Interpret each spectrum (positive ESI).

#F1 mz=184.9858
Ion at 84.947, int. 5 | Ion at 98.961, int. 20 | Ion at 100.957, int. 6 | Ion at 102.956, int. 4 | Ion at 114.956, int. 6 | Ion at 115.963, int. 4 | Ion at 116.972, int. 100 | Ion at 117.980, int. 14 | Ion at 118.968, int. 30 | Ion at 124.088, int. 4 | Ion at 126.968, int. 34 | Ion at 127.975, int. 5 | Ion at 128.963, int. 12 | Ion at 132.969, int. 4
Likely inorganic or metal-containing ion. (p = 0.80). Retention time: 12.2 min.

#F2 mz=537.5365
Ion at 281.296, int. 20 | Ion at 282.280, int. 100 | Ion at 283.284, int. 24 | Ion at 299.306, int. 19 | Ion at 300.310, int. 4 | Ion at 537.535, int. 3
[M+H]+ of C34H68N2O2; a weak lead is N-[2-(hexadecanoylamino)ethyl]hexadecanamide, CCCCCCCCCCCCCCCC(=O)NCCNC(=O)CCCCCCCCCCCCCCC or something close to it. (p = 0.68). Retention time: 11.5 min.
Fragment ions: 281.296 C18H37N2+ | 282.280 C18H36NO+ | 299.306 C18H39N2O+ | 537.535 precursor
Structure candidates for C34H68N2O2 [M+H]+, most likely first: N-[2-(hexadecanoylamino)ethyl]hexadecanamide, CCCCCCCCCCCCCCCC(=O)NCCNC(=O)CCCCCCCCCCCCCCC (68%) | other (32%)

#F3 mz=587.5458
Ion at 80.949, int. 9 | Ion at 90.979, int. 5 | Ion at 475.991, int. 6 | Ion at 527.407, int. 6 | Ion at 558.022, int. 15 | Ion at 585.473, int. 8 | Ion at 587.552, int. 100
Likely inorganic or metal-containing ion. This scan alone may not settle the call. (p = 0.76). Retention time: 11.1 min.

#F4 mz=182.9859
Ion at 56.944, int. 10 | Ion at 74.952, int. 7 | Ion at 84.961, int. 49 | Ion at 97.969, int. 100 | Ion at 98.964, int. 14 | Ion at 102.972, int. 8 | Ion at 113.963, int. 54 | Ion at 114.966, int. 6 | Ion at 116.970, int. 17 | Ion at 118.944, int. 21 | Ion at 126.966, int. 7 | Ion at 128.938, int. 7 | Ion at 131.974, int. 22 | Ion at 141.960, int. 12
Likely inorganic or metal-containing ion. (p = 0.80). Retention time: 12.5 min.

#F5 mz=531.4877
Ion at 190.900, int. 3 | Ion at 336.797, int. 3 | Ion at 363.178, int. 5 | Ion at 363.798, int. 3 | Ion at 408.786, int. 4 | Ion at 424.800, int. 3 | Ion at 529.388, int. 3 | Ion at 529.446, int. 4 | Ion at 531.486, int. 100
The ion is C32H64N2NaO2+. Another ion of the same compound would help confirm this. Retention time: 10.7 min.

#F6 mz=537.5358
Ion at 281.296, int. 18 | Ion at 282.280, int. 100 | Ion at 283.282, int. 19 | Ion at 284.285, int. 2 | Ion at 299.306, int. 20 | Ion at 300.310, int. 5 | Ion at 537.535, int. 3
[M+H]+ of C34H68N2O2; a weak lead is N-[2-(hexadecanoylamino)ethyl]hexadecanamide, CCCCCCCCCCCCCCCC(=O)NCCNC(=O)CCCCCCCCCCCCCCC or something close to it. Likely class: Fatty Acyls. (p = 0.68). Retention time: 11.5 min.
Fragment ions: 281.296 C18H37N2+ | 282.280 C18H36NO+ | 299.306 C18H39N2O+ | 537.535 precursor
Structure candidates for C34H68N2O2 [M+H]+, most likely first: N-[2-(hexadecanoylamino)ethyl]hexadecanamide, CCCCCCCCCCCCCCCC(=O)NCCNC(=O)CCCCCCCCCCCCCCC (68%) | other (32%)

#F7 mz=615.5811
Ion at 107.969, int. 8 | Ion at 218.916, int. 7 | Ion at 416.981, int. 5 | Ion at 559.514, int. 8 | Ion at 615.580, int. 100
Likely inorganic or metal-containing ion. (p = 0.65). Retention time: 11.9 min.

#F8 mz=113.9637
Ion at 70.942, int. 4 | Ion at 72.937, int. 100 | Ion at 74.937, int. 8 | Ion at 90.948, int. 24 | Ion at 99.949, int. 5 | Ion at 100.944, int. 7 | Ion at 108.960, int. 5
Likely inorganic or metal-containing ion. (p = 0.80). Retention time: 12.3 min.

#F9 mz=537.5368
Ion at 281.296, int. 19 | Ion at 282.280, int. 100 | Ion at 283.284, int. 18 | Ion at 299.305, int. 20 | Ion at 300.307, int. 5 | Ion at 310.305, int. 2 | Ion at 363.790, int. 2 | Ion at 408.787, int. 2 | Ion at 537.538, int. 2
[M+H]+ of C34H68N2O2; a weak lead is N-[2-(hexadecanoylamino)ethyl]hexadecanamide, CCCCCCCCCCCCCCCC(=O)NCCNC(=O)CCCCCCCCCCCCCCC or something close to it. (p = 0.68). Retention time: 11.5 min.
Fragment ions: 281.296 C18H37N2+ | 282.280 C18H36NO+ | 299.305 C18H39N2O+ | 537.538 precursor
Structure candidates for C34H68N2O2 [M+H]+, most likely first: N-[2-(hexadecanoylamino)ethyl]hexadecanamide, CCCCCCCCCCCCCCCC(=O)NCCNC(=O)CCCCCCCCCCCCCCC (68%) | other (32%)

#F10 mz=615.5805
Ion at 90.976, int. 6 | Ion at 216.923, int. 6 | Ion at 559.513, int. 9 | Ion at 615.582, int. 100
Likely inorganic or metal-containing ion. (p = 0.80). Retention time: 11.9 min.

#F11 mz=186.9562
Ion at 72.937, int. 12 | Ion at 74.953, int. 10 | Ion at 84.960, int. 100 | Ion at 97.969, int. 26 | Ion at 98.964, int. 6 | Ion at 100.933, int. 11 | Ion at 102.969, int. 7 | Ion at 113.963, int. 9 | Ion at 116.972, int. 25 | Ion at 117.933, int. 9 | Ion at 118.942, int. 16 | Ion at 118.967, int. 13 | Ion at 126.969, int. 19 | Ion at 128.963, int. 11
Likely inorganic or metal-containing ion. (p = 0.80). Retention time: 12.4 min.

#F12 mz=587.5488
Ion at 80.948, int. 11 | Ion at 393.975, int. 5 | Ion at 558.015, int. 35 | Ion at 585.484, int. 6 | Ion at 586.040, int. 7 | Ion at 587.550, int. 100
The ion is C36H72N2NaO2+. Another ion of the same compound would help confirm this. Retention time: 10.8 min.

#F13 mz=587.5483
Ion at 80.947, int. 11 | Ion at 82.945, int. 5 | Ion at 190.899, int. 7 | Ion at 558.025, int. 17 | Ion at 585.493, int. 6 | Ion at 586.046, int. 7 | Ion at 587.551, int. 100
Likely inorganic or metal-containing ion. This scan alone may not settle the call. (p = 0.78). Retention time: 11.2 min.

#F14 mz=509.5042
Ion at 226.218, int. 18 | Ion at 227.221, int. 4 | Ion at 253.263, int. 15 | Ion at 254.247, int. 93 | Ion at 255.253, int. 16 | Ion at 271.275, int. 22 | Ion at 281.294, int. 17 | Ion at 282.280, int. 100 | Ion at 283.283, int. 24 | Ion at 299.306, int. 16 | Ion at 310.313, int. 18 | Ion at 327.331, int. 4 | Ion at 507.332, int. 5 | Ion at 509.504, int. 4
[M+H]+ of C32H64N2O2; a weak lead is N-[2-(tetradecanoylamino)ethyl]hexadecanamide, CCCCCCCCCCCCCCCC(=O)NCCNC(=O)CCCCCCCCCCCCC or something close to it. (p = 0.50). Retention time: 10.7 min.
Fragment ions: 253.263 C16H33N2+ | 254.247 C16H32NO+ | 271.275 C16H35N2O+ | 282.280 C18H36NO+ | 299.306 C18H39N2O+ | 509.504 precursor
Structure candidates for C32H64N2O2 [M+H]+, most likely first: N-[2-(tetradecanoylamino)ethyl]hexadecanamide, CCCCCCCCCCCCCCCC(=O)NCCNC(=O)CCCCCCCCCCCCC (50%) | other (50%)

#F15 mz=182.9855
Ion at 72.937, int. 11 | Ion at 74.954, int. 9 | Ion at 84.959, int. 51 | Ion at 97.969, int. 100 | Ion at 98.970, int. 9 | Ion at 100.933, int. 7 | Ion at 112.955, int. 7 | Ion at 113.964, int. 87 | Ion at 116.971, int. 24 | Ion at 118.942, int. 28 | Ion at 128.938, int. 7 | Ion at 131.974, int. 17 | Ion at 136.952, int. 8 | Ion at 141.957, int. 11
Likely inorganic or metal-containing ion. (p = 0.80). Retention time: 12.5 min.

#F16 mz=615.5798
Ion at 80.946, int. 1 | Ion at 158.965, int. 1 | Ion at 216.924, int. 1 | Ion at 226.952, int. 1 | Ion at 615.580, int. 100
The ion is C38H76N2NaO2+. Another ion of the same compound would help confirm this. Retention time: 12.0 min.

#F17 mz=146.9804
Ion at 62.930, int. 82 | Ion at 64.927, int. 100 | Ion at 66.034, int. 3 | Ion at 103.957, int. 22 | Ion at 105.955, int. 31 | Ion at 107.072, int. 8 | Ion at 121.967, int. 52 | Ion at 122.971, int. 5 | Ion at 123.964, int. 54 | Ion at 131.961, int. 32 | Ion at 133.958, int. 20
Likely inorganic or metal-containing ion. (p = 0.80). Retention time: 12.1 min.

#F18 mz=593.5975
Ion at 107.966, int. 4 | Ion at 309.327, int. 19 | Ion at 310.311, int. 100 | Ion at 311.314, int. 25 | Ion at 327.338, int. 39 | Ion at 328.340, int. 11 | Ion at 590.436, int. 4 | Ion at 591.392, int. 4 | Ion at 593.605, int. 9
Likely CCCCCCCCCCCCCCCCCC(=O)NCCNC(=O)CCCCCCCCCCCCCCCCC or a close isomer (C38H76N2O2, [M+H]+). (p = 0.75). Retention time: 12.0 min.
Fragment ions: 309.327 C20H41N2+ | 310.311 C20H40NO+ | 327.338 C20H43N2O+ | 593.605 precursor
Structure candidates for C38H76N2O2 [M+H]+, most likely first: CCCCCCCCCCCCCCCCCC(=O)NCCNC(=O)CCCCCCCCCCCCCCCCC (75%) | other (25%)

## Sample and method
Organism: Acinonyx jubatus
Acquired on: maXis
Run details: method: C18 UHPLC, maXis Q-TOF, positive mode; material: feces; treatment: beef-only diet; extract: 50% methanol
Project: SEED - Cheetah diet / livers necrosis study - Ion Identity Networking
